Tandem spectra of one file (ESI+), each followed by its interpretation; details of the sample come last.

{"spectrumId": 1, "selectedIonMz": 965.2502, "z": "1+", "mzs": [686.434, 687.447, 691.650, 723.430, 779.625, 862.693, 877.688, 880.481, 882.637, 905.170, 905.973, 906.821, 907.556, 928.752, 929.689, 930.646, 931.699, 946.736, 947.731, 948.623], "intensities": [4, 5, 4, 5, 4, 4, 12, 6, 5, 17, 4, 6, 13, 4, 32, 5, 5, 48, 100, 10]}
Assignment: Ion formula probably C43H49O25+. This ion alone may not settle the call. Retention 24.6 min.

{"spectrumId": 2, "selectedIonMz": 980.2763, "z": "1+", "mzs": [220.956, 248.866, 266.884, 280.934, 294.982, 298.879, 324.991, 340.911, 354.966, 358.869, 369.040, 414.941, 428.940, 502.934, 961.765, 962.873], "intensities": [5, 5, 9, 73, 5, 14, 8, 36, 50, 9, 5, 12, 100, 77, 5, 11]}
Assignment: Likely siloxane background ion. A better scan would help confirm this. Retention 24.8 min.

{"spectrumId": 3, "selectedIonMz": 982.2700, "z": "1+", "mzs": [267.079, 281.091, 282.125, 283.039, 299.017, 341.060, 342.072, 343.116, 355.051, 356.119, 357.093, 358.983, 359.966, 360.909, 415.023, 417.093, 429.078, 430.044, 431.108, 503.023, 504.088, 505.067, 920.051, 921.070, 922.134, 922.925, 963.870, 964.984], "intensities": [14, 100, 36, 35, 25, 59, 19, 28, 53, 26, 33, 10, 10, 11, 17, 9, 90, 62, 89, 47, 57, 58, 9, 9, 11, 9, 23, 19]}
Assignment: Likely siloxane background ion. A better scan would help confirm this. Retention 24.8 min.

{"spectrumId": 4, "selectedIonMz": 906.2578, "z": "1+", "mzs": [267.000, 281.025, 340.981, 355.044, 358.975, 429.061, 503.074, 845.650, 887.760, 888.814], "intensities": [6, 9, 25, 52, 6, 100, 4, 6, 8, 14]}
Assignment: Likely siloxane background ion. A better scan would help confirm this. Retention 24.9 min.

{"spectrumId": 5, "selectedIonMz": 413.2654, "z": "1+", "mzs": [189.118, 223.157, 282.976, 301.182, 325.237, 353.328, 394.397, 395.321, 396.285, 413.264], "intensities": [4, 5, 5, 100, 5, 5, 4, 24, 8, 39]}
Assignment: Ion formula probably C24H38NaO4+. Retention 24.9 min.

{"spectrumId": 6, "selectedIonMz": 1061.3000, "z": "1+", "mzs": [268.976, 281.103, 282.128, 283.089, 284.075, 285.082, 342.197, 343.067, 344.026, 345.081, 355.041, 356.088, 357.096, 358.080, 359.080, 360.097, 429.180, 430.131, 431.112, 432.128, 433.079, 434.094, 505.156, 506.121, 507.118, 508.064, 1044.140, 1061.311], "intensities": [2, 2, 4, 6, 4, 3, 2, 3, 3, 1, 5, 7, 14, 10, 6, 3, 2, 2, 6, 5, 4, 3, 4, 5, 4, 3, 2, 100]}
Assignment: Likely siloxane background ion. A better scan would help confirm this. Retention 25.0 min.

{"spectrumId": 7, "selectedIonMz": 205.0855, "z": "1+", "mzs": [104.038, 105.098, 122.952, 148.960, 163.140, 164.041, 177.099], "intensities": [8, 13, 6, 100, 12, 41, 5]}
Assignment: Ion formula probably C12H13O3+. A better scan would help confirm this. Much of the strong signal is not assigned to this ion. Retention 25.1 min.

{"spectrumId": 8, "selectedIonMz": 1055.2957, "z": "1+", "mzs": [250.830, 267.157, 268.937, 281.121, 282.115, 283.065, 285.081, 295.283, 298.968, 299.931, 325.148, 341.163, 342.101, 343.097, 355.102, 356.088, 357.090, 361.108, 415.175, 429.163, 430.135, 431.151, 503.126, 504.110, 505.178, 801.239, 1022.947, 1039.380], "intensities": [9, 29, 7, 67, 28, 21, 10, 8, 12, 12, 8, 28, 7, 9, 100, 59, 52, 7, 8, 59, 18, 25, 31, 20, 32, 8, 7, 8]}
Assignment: Likely siloxane background ion. A better scan would help confirm this. Retention 25.1 min.

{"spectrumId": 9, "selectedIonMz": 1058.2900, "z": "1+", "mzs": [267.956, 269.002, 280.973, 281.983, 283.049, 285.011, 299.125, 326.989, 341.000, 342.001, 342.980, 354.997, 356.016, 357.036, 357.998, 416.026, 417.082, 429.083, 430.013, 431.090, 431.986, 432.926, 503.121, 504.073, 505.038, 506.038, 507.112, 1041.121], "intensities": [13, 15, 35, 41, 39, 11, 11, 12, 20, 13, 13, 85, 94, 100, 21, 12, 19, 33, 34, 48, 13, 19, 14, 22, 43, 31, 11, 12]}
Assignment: Likely siloxane background ion. A better scan would help confirm this. Retention 25.1 min.

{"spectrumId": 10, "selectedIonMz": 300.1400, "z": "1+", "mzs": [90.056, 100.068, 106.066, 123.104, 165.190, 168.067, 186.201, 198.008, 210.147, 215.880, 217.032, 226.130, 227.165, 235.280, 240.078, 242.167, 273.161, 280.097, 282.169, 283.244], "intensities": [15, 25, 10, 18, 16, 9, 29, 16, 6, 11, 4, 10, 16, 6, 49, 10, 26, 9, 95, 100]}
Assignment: Fragments with one fitting formula: 106.066 C7H8N+, 90.056 C3H8NO2+. Formula: undetermined. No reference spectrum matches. Retention 25.2 min.

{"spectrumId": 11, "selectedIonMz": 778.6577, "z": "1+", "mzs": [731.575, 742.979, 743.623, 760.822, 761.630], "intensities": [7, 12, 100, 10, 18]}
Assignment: Losses from the precursor: NH3 to 761.630, H2O + NH3 to 743.623. Formula: undetermined. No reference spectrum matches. Retention 25.2 min.

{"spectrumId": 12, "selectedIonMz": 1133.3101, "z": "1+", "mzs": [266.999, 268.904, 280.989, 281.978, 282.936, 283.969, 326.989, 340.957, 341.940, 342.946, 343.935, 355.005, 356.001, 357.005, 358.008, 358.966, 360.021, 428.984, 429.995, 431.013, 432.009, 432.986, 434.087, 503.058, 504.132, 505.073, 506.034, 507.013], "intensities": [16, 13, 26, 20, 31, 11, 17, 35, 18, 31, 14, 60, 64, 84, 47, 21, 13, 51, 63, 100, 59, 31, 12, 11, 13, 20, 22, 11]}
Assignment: Likely siloxane background ion. A better scan would help confirm this. Retention 25.4 min.

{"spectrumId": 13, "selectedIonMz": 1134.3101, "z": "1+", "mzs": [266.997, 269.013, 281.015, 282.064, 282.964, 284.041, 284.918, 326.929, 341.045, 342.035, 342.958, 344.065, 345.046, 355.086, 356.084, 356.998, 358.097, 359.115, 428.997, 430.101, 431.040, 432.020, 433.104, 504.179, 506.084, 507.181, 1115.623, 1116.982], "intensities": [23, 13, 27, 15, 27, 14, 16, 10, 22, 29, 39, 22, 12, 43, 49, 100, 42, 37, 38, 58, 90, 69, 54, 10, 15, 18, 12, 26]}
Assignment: Likely siloxane background ion. A better scan would help confirm this. Retention 25.5 min.

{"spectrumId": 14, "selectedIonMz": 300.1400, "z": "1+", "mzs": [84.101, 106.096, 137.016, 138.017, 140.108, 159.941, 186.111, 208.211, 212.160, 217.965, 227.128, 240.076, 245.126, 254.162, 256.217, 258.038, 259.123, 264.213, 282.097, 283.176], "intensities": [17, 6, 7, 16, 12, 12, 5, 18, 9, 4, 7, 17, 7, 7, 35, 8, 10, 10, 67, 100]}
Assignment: Fragments with one fitting formula: 140.108 C8H14NO+, 106.096 C3H12N3O+. Formula: undetermined. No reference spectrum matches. Retention 25.6 min.

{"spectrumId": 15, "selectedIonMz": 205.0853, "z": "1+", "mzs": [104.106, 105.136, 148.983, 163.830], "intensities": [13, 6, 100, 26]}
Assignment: Ion formula probably C12H13O3+. A better scan would help confirm this. Much of the strong signal is not assigned to this ion. Retention 25.6 min.

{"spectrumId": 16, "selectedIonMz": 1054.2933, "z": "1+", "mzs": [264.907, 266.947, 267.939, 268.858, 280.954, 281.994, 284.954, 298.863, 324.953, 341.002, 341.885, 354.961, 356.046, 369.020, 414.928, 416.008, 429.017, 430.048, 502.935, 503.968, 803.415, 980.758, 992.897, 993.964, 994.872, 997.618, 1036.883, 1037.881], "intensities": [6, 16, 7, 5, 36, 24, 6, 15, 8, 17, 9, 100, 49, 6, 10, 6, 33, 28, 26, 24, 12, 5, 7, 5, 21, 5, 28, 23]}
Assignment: Likely siloxane background ion. A better scan would help confirm this. Retention 25.6 min.

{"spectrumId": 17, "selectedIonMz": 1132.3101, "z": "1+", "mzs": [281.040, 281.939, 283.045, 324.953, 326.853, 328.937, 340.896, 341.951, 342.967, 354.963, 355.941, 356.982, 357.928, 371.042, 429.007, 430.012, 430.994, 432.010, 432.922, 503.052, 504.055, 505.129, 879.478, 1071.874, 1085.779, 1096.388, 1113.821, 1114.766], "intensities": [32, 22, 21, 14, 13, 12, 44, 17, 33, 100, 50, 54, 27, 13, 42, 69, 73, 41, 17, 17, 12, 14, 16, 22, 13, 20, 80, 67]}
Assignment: Likely siloxane background ion. A better scan would help confirm this. Retention 25.7 min.

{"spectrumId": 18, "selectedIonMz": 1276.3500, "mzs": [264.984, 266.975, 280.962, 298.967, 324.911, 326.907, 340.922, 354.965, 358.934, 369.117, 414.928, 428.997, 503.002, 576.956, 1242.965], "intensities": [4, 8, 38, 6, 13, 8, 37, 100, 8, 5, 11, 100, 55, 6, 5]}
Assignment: Likely siloxane background ion. A better scan would help confirm this. Retention 26.0 min.

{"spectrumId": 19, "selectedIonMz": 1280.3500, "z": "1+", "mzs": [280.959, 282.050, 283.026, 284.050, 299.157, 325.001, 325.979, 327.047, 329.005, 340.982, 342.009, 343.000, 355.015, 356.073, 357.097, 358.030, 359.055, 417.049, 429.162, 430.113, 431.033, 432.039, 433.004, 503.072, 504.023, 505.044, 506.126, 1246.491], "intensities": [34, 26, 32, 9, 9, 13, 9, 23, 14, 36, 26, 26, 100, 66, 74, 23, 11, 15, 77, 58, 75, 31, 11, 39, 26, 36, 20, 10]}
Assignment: Likely siloxane background ion. A better scan would help confirm this. Retention 26.0 min.

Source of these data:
MS platform: LTQ Velos ETD
Method: LC-MS/MS lipidomics, positive mode
Run type: blank
Title: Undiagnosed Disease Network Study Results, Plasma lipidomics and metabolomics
